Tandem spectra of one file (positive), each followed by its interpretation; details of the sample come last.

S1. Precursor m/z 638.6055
mass=57.0702 | height=3 / mass=59.0496 | height=4 / mass=70.0061 | height=2 / mass=118.8838 | height=2 / mass=227.1655 | height=2
mass=282.7534 | height=2 / mass=283.2629 | height=100 | ann=C18H35O2+ / mass=284.2663 | height=10 / mass=311.2943 | height=93 | ann=C20H39O2+ / mass=312.2974 | height=11
mass=348.6956 | height=2 / mass=638.6072 | height=60 | ann=C40H80NO4+ (precursor)
-> Ion formula probably C40H80NO4+. (p = 0.85). RT 11.2 min.

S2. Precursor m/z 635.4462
mass=57.0700 | height=3 | ann=C4H9+ / mass=71.0855 | height=2 | ann=C5H11+ / mass=81.0696 | height=3 | ann=C6H9+ / mass=83.0854 | height=2 | ann=C6H11+ / mass=95.0857 | height=4 | ann=C7H11+
mass=109.1009 | height=3 | ann=C8H13+ / mass=125.0961 | height=3 / mass=149.0955 | height=3 | ann=C10H13O+ / mass=309.2784 | height=2 | ann=C20H37O2+ / mass=379.2086 | height=5 | ann=C19H32NaO6+
mass=477.3571 | height=3 | ann=C29H49O5+ (C6H15NaO3 lost) / mass=561.4116 | height=3 | ann=C32H58NaO6+ (C3H6O2 lost) / mass=617.4363 | height=3 | ann=C35H62NaO7+ (H2O lost) / mass=635.4469 | height=100 | ann=C35H64NaO8+ (precursor)
-> Ion C35H64NaO8+, likely [M+Na]+ of C35H64O8; structure open. (p = 0.90). RT 9.5 min.

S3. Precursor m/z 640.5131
mass=81.0699 | height=15 | ann=C6H9+ / mass=95.0854 | height=16 | ann=C7H11+ / mass=109.0647 | height=13 | ann=C7H9O+ / mass=149.0958 | height=19 | ann=C10H13O+ / mass=167.1063 | height=14 | ann=C10H15O2+
mass=183.1011 | height=16 | ann=C10H15O3+ / mass=211.0945 | height=17 / mass=283.2630 | height=100 | ann=C18H35O2+ / mass=284.2670 | height=41 / mass=293.1747 | height=37 | ann=C17H25O4+
mass=311.2942 | height=39 | ann=C20H39O2+ / mass=312.2979 | height=44 / mass=385.2371 | height=18 / mass=577.4453 | height=15 | ann=C35H61O6+ (C2H9NO lost)
-> Ion C37H70NO7+, likely [M+NH4]+ of C37H66O7; structure open. (p = 0.77). RT 9.8 min.

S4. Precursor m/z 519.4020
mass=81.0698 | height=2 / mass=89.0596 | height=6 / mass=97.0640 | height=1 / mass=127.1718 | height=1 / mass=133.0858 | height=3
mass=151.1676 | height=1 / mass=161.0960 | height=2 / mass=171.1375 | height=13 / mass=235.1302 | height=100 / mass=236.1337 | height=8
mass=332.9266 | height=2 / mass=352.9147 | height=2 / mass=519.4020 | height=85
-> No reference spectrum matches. Ranked ion formulas (unconfirmed): C30H56NaO5+ 0.16. By mass alone: 89.0596 C4H9O2+. RT 9.9 min.

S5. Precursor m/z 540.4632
mass=57.0702 | height=16 | ann=C4H9+ / mass=81.0700 | height=16 | ann=C6H9+ / mass=85.0646 | height=24 | ann=C5H9O+ / mass=89.0597 | height=32 / mass=95.0855 | height=17 | ann=C7H11+
mass=99.0440 | height=84 | ann=C5H7O2+ / mass=101.0597 | height=30 | ann=C5H9O2+ / mass=113.0595 | height=33 | ann=C6H9O2+ / mass=129.0546 | height=18 | ann=C6H9O3+ / mass=133.0860 | height=20
mass=133.1013 | height=45 | ann=C10H13+ / mass=175.1118 | height=44 | ann=C12H15O+ / mass=193.1225 | height=63 | ann=C12H17O2+ / mass=211.1328 | height=100 | ann=C12H19O3+
-> Ion formula probably C32H62NO5+. (p = 0.58). RT 10.1 min.

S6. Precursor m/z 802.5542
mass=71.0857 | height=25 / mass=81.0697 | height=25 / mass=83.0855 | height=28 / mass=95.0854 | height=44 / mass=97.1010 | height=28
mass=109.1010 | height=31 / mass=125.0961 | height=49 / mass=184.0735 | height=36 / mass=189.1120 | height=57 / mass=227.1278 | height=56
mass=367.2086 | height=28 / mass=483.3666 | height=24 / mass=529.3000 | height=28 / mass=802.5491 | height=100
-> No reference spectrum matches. No confident formula. By mass alone: 109.1010 C8H13+, 97.1010 C7H13+, 95.0854 C7H11+, 83.0855 C6H11+, 81.0697 C6H9+, 71.0857 C5H11+. RT 9.5 min.

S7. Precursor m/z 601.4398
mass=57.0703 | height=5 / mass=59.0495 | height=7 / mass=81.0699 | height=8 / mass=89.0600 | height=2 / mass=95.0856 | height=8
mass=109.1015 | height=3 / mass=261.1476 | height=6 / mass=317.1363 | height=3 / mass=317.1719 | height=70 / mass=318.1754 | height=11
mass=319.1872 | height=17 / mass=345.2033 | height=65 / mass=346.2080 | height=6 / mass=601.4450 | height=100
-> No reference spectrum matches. No confident formula. By mass alone: 95.0856 C7H11+, 81.0699 C6H9+, 59.0495 C3H7O+, 57.0703 C4H9+. RT 9.7 min.

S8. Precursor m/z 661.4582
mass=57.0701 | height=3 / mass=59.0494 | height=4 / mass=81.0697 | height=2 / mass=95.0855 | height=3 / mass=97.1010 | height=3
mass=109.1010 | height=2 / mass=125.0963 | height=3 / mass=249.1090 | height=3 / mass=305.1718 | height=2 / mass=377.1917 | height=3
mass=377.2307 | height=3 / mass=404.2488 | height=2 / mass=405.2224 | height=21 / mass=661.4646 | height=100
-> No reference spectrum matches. No confident formula. By mass alone: 109.1010 C8H13+, 97.1010 C7H13+, 95.0855 C7H11+, 81.0697 C6H9+, 59.0494 C3H7O+, 57.0701 C4H9+. RT 9.7 min.

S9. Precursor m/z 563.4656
mass=57.0702 | height=3 / mass=71.0855 | height=5 | ann=C5H11+ / mass=90.9765 | height=3 / mass=153.0547 | height=8 | ann=C8H9O3+ / mass=181.0494 | height=7 | ann=C9H9O4+
mass=191.1062 | height=6 | ann=C12H15O2+ / mass=209.1172 | height=94 | ann=C12H17O3+ / mass=210.1206 | height=3 / mass=219.1013 | height=2 / mass=237.1120 | height=100 | ann=C13H17O4+
mass=238.1153 | height=7 / mass=293.1744 | height=18 | ann=C17H25O4+ / mass=330.8437 | height=6 / mass=507.4033 | height=7 | ann=C31H55O5+ (C4H8 lost)
-> Ion formula probably C35H63O5+. (p = 0.52). RT 10.9 min.

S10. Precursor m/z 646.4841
mass=71.0856 | height=55 | ann=C5H11+ / mass=81.0699 | height=47 | ann=C6H9+ / mass=95.0853 | height=46 | ann=C7H11+ / mass=97.1014 | height=38 | ann=C7H13+ / mass=99.0805 | height=41 | ann=C6H11O+
mass=109.1012 | height=70 | ann=C8H13+ / mass=125.0960 | height=38 / mass=173.1170 | height=61 | ann=C9H17O3+ / mass=189.1122 | height=41 | ann=C9H17O4+ / mass=227.1277 | height=44 | ann=C12H19O4+
mass=313.2733 | height=100 | ann=C19H37O3+ / mass=347.2189 | height=68 / mass=373.2220 | height=73 / mass=611.4506 | height=53
-> Ion formula probably C33H69NNaO9+. Another ion of the same compound would help confirm this. (p = 0.63). RT 9.4 min.

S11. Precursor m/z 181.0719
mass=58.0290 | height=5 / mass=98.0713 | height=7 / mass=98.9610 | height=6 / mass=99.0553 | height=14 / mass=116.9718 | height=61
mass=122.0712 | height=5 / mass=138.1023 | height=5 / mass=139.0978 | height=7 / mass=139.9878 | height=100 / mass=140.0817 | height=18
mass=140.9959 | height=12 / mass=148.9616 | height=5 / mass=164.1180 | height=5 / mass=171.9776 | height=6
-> Ion formula probably C7H9N4O2+. This spectrum alone may not be enough to confirm it. Some main peaks are unassigned, so the spectrum may be mixed. RT 10.6 min.

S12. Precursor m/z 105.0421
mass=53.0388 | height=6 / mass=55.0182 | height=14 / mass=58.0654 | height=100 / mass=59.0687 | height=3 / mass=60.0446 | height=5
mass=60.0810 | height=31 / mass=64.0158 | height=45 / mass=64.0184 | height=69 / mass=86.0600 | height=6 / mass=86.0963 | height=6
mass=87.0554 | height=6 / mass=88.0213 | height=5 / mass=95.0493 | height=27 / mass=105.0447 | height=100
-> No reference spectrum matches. No confident formula. By mass alone: 53.0388 C4H5+. RT 9.8 min.

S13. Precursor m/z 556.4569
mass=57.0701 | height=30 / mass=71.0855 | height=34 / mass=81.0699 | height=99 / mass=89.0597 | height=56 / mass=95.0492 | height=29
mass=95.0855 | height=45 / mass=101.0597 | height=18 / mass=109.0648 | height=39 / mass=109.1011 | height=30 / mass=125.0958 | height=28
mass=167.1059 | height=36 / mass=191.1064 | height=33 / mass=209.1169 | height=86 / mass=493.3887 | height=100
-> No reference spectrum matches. No confident formula. By mass alone: 109.1011 C8H13+, 109.0648 C7H9O+, 101.0597 C5H9O2+, 95.0855 C7H11+, 95.0492 C6H7O+, 89.0597 C4H9O2+, 81.0699 C6H9+, 71.0855 C5H11+, 57.0701 C4H9+. Often a marker: 89.0597 (polyethylene glycol unit); isomers are possible. RT 9.4 min.

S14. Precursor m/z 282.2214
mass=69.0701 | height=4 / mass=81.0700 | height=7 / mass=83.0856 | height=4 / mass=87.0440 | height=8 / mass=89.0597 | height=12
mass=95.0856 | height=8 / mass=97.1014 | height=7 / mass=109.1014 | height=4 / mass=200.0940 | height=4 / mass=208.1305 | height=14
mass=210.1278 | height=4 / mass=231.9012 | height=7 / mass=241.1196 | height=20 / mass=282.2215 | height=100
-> Ion formula probably C20H28N+. This spectrum alone may not be enough to confirm it. RT 11.5 min.

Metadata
MS platform: Q Exactive
Study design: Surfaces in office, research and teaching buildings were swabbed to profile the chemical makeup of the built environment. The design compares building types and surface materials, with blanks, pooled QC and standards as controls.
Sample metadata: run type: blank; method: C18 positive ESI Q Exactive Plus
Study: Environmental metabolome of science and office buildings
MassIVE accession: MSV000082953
